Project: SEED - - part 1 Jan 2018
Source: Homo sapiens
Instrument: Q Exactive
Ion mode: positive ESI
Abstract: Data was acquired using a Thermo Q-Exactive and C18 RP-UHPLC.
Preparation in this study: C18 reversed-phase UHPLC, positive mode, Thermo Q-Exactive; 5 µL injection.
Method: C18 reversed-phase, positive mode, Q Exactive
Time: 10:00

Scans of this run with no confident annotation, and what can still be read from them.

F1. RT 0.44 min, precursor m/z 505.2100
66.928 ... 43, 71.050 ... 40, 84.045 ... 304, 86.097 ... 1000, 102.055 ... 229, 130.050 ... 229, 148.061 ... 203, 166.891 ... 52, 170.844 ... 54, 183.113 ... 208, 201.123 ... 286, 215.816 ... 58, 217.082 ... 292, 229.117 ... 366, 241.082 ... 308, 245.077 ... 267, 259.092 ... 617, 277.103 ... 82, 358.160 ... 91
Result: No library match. No confident formula. By mass alone: 148.061 C5H10NO4+, 130.050 C5H8NO3+, 102.055 C4H8NO2+, 86.097 C5H12N+, 84.045 C4H6NO+.

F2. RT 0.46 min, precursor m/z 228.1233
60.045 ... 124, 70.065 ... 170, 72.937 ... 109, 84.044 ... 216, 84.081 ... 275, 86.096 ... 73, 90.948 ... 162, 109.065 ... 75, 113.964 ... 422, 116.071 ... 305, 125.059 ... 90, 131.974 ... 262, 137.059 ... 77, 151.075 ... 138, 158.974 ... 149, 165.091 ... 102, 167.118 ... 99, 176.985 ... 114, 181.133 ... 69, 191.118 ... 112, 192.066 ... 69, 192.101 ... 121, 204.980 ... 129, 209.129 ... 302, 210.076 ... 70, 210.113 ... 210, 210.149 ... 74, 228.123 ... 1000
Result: Ion formula probably C11H18NO4+. A better scan would help confirm this.

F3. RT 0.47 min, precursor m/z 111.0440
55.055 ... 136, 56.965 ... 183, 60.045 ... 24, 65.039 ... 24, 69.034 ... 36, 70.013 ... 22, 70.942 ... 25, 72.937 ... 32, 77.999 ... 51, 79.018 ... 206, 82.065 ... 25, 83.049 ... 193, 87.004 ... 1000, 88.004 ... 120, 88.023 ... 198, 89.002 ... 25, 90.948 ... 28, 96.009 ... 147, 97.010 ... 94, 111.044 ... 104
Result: Composition C6H7O2+; not identified further. A better scan would help confirm this. Much of the strong signal is not assigned to this ion.

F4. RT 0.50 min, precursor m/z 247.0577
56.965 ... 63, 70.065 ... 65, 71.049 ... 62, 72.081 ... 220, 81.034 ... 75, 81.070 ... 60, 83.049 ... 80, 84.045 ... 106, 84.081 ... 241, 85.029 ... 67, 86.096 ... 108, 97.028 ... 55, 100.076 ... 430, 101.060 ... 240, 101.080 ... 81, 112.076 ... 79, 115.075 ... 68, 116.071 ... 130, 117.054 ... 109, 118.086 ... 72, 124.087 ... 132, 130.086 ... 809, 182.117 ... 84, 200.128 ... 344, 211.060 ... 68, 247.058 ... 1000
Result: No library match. No confident formula. By mass alone: 130.086 C6H12NO2+, 124.087 C6H10N3+, 118.086 C5H12NO2+, 117.054 C5H9O3+, 116.071 C5H10NO2+, 112.076 C6H10NO+, 101.060 C5H9O2+, 100.076 C5H10NO+, 97.028 C5H5O2+, 86.096 C5H12N+, 85.029 C4H5O2+, 84.081 C5H10N+, 84.045 C4H6NO+, 83.049 C5H7O+, 81.070 C6H9+, 81.034 C5H5O+, 72.081 C4H10N+, 71.049 C4H7O+, 70.065 C4H8N+.

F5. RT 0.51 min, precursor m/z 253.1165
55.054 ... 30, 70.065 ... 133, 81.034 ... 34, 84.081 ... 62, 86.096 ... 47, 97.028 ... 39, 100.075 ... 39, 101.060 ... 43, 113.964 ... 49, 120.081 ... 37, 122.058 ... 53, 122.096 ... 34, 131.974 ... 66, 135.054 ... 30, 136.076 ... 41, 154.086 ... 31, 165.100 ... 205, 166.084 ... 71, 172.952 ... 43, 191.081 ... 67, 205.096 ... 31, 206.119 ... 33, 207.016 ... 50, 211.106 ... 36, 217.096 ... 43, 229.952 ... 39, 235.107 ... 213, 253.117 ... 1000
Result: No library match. No confident formula. Mass differences fit 2 H2O to 217.096, C2H2O to 211.106. By mass alone: 154.086 C8H12NO2+, 136.076 C8H10NO+, 122.096 C8H12N+, 120.081 C8H10N+, 101.060 C5H9O2+, 100.075 C5H10NO+, 97.028 C5H5O2+, 86.096 C5H12N+, 84.081 C5H10N+, 81.034 C5H5O+, 70.065 C4H8N+, 55.054 C4H7+.

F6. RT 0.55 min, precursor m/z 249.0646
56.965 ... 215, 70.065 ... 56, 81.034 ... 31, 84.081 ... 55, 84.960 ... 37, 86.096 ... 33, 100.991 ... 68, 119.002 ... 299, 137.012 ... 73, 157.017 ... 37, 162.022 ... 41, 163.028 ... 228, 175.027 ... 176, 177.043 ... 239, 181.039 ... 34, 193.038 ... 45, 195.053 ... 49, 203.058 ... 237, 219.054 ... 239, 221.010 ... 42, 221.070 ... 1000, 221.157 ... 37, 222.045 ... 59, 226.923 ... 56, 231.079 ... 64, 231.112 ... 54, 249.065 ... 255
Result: Likely calcium adduct ion: CaC8H17O6+. Confidence 0.88.

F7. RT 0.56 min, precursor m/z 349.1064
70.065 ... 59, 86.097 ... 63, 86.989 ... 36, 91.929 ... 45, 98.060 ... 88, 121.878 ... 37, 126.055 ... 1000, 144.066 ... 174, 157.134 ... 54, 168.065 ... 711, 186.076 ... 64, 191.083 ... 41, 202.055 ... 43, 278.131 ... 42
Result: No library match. Tentative formulas, best first: C13H21N2O7S+, score 0.46. By mass alone: 168.065 C8H10NO3+, 157.134 C8H17N2O+, 144.066 C6H10NO3+, 126.055 C6H8NO2+, 98.060 C5H8NO+, 86.097 C5H12N+, 70.065 C4H8N+.

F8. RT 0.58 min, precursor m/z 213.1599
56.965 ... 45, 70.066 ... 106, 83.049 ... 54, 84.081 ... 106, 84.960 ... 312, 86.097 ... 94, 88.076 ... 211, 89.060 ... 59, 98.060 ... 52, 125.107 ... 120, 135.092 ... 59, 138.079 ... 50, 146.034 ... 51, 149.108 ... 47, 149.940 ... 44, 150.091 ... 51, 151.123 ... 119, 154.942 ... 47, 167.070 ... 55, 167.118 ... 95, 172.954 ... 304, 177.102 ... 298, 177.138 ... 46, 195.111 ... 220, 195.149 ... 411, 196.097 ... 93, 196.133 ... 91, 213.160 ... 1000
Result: Ion formula probably C11H21N2O2+. Confidence 0.80.
Assigned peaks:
m/z 213.160 C11H21N2O2+ precursor
m/z 196.133 C11H18NO2+ loss of NH3
m/z 195.149 C11H19N2O+ loss of H2O
m/z 177.138 C11H17N2+ loss of 2 H2O
m/z 167.118 C9H15N2O+ loss of C2H6O
m/z 151.123 C9H15N2+ loss of C2H6O2
m/z 150.091 C9H12NO+ loss of C2H9NO
m/z 149.108 C9H13N2+ loss of C2H8O2
m/z 138.079 C7H10N2O+•
m/z 135.092 C8H11N2+ loss of C3H10O2
m/z 125.107 C7H13N2+ loss of C4H8O2
m/z 98.060 C5H8NO+
m/z 88.076 C4H10NO+
m/z 86.097 C5H12N+
m/z 84.081 C5H10N+
m/z 83.049 C5H7O+
m/z 70.066 C4H8N+

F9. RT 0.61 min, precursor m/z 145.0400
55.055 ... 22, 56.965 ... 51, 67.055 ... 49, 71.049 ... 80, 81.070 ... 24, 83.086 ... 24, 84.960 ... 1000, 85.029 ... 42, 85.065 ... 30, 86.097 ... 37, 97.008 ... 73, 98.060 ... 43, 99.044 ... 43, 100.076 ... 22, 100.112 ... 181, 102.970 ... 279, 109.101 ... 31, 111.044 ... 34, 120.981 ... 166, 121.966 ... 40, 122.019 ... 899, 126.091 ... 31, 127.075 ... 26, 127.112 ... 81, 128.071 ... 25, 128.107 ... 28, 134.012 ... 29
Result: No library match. No confident formula. By mass alone: 71.049 C4H7O+.

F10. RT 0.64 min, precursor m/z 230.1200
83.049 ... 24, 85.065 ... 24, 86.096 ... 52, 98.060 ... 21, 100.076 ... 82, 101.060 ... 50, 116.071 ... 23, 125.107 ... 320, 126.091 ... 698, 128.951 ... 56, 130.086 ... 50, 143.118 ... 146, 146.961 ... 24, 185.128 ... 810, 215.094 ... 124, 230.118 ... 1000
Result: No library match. No confident formula. By mass alone: 130.086 C6H12NO2+, 126.091 C7H12NO+, 101.060 C5H9O2+, 100.076 C5H10NO+, 86.096 C5H12N+.

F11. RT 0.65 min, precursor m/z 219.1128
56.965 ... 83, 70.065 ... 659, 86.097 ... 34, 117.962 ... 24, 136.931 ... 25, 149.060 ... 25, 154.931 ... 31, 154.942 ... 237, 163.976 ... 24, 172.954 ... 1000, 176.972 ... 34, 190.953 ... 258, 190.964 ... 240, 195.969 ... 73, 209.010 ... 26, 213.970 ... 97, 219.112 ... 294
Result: Ion formula probably C12H15N2O2+. Another ion of the same compound would help confirm this. Much of the strong signal is not assigned to this ion.

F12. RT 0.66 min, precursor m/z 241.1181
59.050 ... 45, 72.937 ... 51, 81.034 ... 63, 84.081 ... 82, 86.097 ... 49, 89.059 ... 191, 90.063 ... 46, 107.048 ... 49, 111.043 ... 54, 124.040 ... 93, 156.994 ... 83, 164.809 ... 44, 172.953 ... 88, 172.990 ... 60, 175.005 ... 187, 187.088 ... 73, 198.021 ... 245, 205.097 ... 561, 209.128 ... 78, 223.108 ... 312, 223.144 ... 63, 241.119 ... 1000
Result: Ion formula probably C11H17N2O4+. Confidence 0.74.
Assigned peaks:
m/z 241.119 C11H17N2O4+ precursor
m/z 223.108 C11H15N2O3+ loss of H2O
m/z 205.097 C11H13N2O2+ loss of 2 H2O
m/z 124.040 C6H6NO2+
m/z 111.043 C6H7O2+
m/z 107.048 C7H7O+
m/z 89.059 C4H9O2+
m/z 86.097 C5H12N+
m/z 84.081 C5H10N+
m/z 81.034 C5H5O+
m/z 59.050 C3H7O+

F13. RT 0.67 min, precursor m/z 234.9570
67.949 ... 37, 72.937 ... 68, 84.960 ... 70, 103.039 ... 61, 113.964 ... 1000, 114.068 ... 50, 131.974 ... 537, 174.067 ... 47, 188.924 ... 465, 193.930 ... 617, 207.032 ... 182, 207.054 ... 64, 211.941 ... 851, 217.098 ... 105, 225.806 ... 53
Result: Reads as inorganic or metal-containing ion. Confidence 0.80.

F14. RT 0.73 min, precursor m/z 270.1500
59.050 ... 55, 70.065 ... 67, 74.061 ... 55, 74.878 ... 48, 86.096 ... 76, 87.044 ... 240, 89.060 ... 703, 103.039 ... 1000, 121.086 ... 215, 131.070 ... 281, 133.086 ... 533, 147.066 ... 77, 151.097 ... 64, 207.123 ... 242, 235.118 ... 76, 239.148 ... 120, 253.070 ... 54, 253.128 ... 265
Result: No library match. No confident formula. By mass alone: 151.097 C6H15O4+, 133.086 C6H13O3+, 121.086 C5H13O3+, 89.060 C4H9O2+, 87.044 C4H7O2+, 86.096 C5H12N+, 70.065 C4H8N+.

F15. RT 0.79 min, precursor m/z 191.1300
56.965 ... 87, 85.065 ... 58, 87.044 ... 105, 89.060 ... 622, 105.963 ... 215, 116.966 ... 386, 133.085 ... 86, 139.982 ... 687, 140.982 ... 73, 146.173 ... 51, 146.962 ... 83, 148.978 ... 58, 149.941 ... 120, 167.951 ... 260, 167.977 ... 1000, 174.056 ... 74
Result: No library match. No confident formula. By mass alone: 85.065 C5H9O+.

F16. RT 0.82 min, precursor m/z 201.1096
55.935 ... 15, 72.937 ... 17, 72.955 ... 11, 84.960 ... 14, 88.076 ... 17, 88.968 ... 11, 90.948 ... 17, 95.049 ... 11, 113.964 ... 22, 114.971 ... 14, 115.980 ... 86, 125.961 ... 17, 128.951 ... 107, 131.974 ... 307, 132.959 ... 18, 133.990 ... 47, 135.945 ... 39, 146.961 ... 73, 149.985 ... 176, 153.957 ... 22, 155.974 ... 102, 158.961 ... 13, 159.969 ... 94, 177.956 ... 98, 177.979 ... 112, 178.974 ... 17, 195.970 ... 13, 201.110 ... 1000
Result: Composition C8H18NaO4+; not identified further. Another ion of the same compound would help confirm this.

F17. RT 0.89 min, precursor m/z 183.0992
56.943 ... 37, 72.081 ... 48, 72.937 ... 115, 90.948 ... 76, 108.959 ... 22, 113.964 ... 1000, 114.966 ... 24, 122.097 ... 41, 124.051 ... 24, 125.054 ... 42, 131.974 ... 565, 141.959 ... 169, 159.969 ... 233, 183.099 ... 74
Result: Reads as inorganic or metal-containing ion. Confidence 0.80.

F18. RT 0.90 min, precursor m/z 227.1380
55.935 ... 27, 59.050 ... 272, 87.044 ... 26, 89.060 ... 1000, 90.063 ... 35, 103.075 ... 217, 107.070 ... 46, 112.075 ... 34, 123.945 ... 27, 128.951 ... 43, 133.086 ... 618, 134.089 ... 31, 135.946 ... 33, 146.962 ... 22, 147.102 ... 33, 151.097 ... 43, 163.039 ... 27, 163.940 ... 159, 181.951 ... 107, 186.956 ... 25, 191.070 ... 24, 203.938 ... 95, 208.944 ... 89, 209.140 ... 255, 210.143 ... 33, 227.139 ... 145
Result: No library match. No confident formula. By mass alone: 133.086 C6H13O3+, 103.075 C5H11O2+, 89.060 C4H9O2+, 59.050 C3H7O+.

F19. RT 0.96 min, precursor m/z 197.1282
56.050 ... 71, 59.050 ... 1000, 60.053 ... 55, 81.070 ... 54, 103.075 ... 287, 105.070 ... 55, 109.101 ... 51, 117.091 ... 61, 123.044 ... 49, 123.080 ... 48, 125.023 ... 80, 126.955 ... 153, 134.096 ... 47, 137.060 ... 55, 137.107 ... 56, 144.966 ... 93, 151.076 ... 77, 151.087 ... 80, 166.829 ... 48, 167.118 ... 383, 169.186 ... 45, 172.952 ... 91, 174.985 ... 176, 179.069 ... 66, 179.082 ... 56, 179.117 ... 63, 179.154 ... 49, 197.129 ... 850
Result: Ion formula probably C10H17N2O2+. Confidence 0.87.
Assigned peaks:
m/z 197.129 C10H17N2O2+ precursor
m/z 179.117 C10H15N2O+ loss of H2O
m/z 167.118 C9H15N2O+ loss of CH2O
m/z 151.087 C8H11N2O+ loss of C2H6O
m/z 151.076 C9H11O2+ loss of CH6N2
m/z 137.107 C8H13N2+ loss of C2H4O2
m/z 137.060 C8H9O2+ loss of C2H8N2
m/z 134.096 C9H12N+ loss of CH5NO2
m/z 123.080 C8H11O+ loss of C2H6N2O
m/z 123.044 C7H7O2+ loss of C3H10N2
m/z 117.091 C6H13O2+ loss of C4H4N2
m/z 109.101 C8H13+ loss of C2H4N2O2
m/z 105.070 C8H9+ loss of C2H8N2O2
m/z 103.075 C5H11O2+ loss of C5H6N2
m/z 81.070 C6H9+
m/z 59.050 C3H7O+
m/z 56.050 C3H6N+
